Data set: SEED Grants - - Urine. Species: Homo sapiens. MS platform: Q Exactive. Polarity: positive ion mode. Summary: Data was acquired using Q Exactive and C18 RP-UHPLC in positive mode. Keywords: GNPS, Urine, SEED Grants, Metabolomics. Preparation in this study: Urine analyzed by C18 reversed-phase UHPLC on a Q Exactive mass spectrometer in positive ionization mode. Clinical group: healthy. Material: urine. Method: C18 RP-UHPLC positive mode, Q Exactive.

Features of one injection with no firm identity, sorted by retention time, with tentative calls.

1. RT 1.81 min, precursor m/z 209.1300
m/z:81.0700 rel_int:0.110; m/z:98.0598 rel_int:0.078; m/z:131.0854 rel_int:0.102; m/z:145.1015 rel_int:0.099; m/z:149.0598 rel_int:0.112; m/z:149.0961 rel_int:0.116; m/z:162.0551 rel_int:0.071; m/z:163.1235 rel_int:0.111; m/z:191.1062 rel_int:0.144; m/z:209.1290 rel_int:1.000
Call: By mass alone: 163.1235 C10H15N2+, 149.0961 C10H13O+, 145.1015 C11H13+, 131.0854 C10H11+, 81.0700 C6H9+.

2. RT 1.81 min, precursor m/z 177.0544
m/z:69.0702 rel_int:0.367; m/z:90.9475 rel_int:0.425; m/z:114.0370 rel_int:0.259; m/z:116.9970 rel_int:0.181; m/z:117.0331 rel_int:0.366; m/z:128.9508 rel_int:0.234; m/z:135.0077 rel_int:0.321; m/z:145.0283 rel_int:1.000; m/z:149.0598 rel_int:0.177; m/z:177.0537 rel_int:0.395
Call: Composition C10H9O3+; not identified further.

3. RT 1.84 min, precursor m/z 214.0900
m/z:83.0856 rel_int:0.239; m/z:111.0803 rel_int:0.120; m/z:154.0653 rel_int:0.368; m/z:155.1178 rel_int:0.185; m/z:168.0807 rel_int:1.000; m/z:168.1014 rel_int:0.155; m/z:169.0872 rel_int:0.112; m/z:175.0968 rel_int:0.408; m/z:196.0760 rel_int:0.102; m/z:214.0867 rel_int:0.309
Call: By mass alone: 111.0803 C7H11O+, 83.0856 C6H11+.
